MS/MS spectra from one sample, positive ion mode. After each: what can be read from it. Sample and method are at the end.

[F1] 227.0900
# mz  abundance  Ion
167.070  999  C9H11O3+ loss of C2H4O2
178.062  567  C10H10O3+•
209.081  392  C11H13O4+ loss of H2O
166.062  196  C9H10O3+•
227.091  185  C11H15O5+ (precursor)
139.075  180  C8H11O2+ loss of C3H4O3
195.064  167  C10H11O4+ loss of CH4O
181.086  141  C10H13O3+ loss of CH2O2
152.047  100  C8H8O3+•
135.044  87  C8H7O2+ loss of C3H8O3
Identity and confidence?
Ion C11H15O5+, likely [M+H]+ of C11H14O5; structure open. Confidence 0.82. Elutes at 2.2 min.

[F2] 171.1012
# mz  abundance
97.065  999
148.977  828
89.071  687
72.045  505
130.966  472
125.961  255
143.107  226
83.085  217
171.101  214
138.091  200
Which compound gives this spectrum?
The ion is C9H15O3+. This scan alone may not settle the call. Some main peaks are unassigned, so the spectrum may be mixed. Elutes at 2.2 min.

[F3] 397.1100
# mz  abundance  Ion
397.110  999  C16H22NaO10+ (precursor)
185.041  220  C6H10NaO5+
235.059  184  C10H12NaO5+ loss of C6H10O5
110.009  51
90.094  49
Best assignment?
Ion C16H22NaO10+, likely [M+Na]+ of C16H22O10; structure open. Confidence 0.71. Elutes at 2.7 min.
Structure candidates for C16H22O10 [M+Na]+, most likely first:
CCCOC(=O)c1cc(O)c(O)c(OC2OC(CO)C(O)C(O)C2O)c1 (0.24)
1-O-(3,4,5-Trimethoxybenzoyl)-b-D-glucopyranoside, COc1cc(C(=O)OC2OC(CO)C(O)C(O)C2O)cc(OC)c1OC (0.11)
COC(=O)c1cc(CO)c(OC2OC(CO)C(O)C(O)C2O)c(OC)c1 (0.05)
COc1ccc(C(=O)OC2OC(CO)C(O)C(O)C2O)c(OC)c1OC (in silico) (0.03)
not listed (0.57)

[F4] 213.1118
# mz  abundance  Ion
167.070  999  C9H11O3+ loss of C2H6O
107.049  522  C7H7O+ loss of C4H10O3
163.075  437  C10H11O2+ loss of CH6O2
135.080  209  C9H11O+ loss of C2H6O3
195.102  198  C11H15O3+ loss of H2O
213.113  117  C11H17O4+ (precursor)
79.054  44  C6H7+ loss of C5H10O4
88.076  43
105.069  29
168.074  29
Which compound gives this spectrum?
Tentatively 4-(3-hydroxypropyl)-2,6-dimethoxyphenol, COc1cc(CCCO)cc(OC)c1O (C11H16O4, [M+H]+). Class: Phenols. Confidence 0.68. Elutes at 2.5 min.
Structure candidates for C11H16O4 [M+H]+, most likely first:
4-(3-hydroxypropyl)-2,6-dimethoxyphenol, COc1cc(CCCO)cc(OC)c1O (0.68)
not listed (0.32)

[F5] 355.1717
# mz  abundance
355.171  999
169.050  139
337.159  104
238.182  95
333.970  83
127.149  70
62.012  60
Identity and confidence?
Best ion formula, uncertain: C16H28NaO7+. This scan alone may not settle the call. Elutes at 2.5 min.

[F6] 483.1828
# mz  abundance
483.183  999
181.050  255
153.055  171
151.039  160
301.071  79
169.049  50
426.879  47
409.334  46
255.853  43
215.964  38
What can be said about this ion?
Small ions: 153.055 C8H9O3+. Formula candidates: C27H31O6S+ (64% of fragment height). Elutes at 2.2 min.

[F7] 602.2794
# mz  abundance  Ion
167.070  999  C9H11O3+
193.086  214  C11H13O3+
163.075  142  C10H11O2+
205.047  130
405.191  123  C22H29O7+ loss of C6H15NO6
161.059  113  C10H9O2+
355.152  58
206.051  54
181.084  46
387.178  36
Best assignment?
Tentatively COc1cc(CC(CO)C(COC2OC(CO)C(O)C(O)C2O)Cc2cc(OC)c(O)c(OC)c2)cc(OC)c1O or a related isomer (C28H40O13, [M+NH4]+). Class: Lignan glycosides. Confidence 0.50. Elutes at 2.9 min.
Structure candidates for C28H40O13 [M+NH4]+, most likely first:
COc1cc(CC(CO)C(COC2OC(CO)C(O)C(O)C2O)Cc2cc(OC)c(O)c(OC)c2)cc(OC)c1O (0.23)
COCC(Cc1cc(OC)c(O)c(OC)c1)C(COC1OC(CO)C(O)C(O)C1O)Cc1cc(O)c(O)c(OC)c1 (0.04)
COc1cc(CC(CO)C(CO)Cc2cc(OC)c(OC3OC(CO)C(O)C(O)C3O)c(OC)c2)cc(OC)c1O (0.03)
not listed (0.70)

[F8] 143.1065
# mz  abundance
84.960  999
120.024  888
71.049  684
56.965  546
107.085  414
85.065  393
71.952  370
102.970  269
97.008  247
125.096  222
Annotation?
The ion is C8H15O2+. Some main peaks are unassigned, so the spectrum may be mixed. Elutes at 2.7 min.

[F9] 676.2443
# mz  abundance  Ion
151.039  999  C8H7O3+
185.081  228  C9H13O4+
169.050  162  C8H9O4+
313.086  49  C21H13O3+
221.967  42
656.884  40
143.121  38
215.168  36
85.905  35
58.059  29
Annotation?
Ion C29H42NO17+, likely [M+NH4]+ of C29H38O17; structure open. Class: Tannins. Confidence 0.86. Elutes at 2.9 min.

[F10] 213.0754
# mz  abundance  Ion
181.049  999  C9H9O4+ loss of CH4O
154.062  639  C8H10O3+•
167.070  388  C9H11O3+ loss of CH2O2
107.049  180  C7H7O+ loss of C3H6O4
109.065  155  C7H9O+ loss of C3H4O4
163.075  108
81.070  78  C6H9+ loss of C4H4O5
139.039  73  C7H7O3+ loss of C3H6O2
91.054  59  C7H7+ loss of C3H6O5
182.053  31
What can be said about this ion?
Likely Methyl syringate, COC(=O)c1cc(OC)c(O)c(OC)c1 (C10H12O5, [M+H]+). Class: Benzene and substituted derivatives. Confidence 0.71. Elutes at 2.6 min.
Structure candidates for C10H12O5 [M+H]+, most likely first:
Methyl syringate, COC(=O)c1cc(OC)c(O)c(OC)c1 (0.71)
methyl 3,4-dihydroxy-5-methoxy-2-methylbenzoate, COC(=O)c1cc(OC)c(O)c(O)c1C (0.04)
not listed (0.25)

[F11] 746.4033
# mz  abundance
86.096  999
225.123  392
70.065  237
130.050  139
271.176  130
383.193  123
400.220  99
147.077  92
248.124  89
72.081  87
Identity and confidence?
Small ions: 147.077 C5H11N2O3+, 130.050 C5H8NO3+, 86.096 C5H12N+, 72.081 C4H10N+, 70.065 C4H8N+. Commonly read as 86.096 (leucine or isoleucine immonium), 70.065 (proline immonium), though other structures fit. Elutes at 2.6 min.

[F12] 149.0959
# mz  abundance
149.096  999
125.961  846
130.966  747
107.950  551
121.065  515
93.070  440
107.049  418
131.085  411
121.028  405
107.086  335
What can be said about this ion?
The ion is C10H13O+. Elutes at 2.3 min.

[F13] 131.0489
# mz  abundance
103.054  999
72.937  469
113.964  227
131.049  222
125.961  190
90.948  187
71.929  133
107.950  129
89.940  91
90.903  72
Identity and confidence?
The ion is C9H7O+. Some main peaks are unassigned, so the spectrum may be mixed. Elutes at 2.5 min.

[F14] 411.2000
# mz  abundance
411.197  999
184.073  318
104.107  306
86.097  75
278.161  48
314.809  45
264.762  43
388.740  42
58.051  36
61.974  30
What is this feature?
Small ions: 104.107 C5H14NO+, 86.097 C5H12N+. Commonly read as 104.107 (choline), though other structures fit. Elutes at 2.7 min.

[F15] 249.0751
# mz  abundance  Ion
249.076  999  C13H13O5+ (precursor)
139.039  360  C7H7O3+ loss of C6H6O2
111.044  277  C6H7O2+ loss of C7H6O3
217.048  206
231.064  120
203.070  117  C12H11O3+ loss of CH2O2
177.054  110  C10H9O3+ loss of C3H4O2
199.039  75  C12H7O3+ loss of CH6O2
189.055  70  C11H9O3+ loss of C2H4O2
167.034  69  C8H7O4+ loss of C5H6O
Best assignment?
Ion C13H13O5+, likely [M+H]+ of C13H12O5; structure open. Confidence 0.85. Elutes at 2.1 min.

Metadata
Organism or sample type: Homo sapiens
Acquired on: Q Exactive
Method: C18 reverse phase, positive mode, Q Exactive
Material: stool
Treatment: sleep restriction/sleep loss
Extract: ethanol-water (9:1)
Time: visit 1
Title: ONR Primary - Stool
